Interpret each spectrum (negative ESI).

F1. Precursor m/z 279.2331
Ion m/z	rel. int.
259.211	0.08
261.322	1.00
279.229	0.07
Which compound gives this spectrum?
Ion formula probably C18H31O2-. Much of the strong signal is not assigned to this ion. Elutes at 79.7 min. CE 35.

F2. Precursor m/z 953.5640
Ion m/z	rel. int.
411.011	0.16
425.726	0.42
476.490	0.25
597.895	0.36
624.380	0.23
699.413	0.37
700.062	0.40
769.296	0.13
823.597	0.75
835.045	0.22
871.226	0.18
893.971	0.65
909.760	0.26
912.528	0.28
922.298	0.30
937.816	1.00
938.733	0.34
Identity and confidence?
Ion formula probably C46H87N2O14P2-. Another ion of the same compound would help confirm this. Much of the strong signal is not assigned to this ion. Elutes at 79.7 min. CE 35.

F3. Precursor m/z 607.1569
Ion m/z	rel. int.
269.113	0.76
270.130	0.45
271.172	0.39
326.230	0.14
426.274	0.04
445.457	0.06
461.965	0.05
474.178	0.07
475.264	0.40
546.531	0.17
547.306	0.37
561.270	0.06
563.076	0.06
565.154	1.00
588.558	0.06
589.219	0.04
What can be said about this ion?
Ion formula probably C28H29O15-. What was isolated is the M+2 isotope of that ion. Elutes at 80.1 min. CE 35.

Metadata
Listed for the study as a whole: Petroselinum crispum, blank sample
Mass spectrometer: LTQ-FT (Thermo Fisher Scientific)
Sample metadata: tissue: shoot; cultivar: Paramount; treatment: greenhouse grown, 34S labeled
Title: LC-MS analysis of parsley
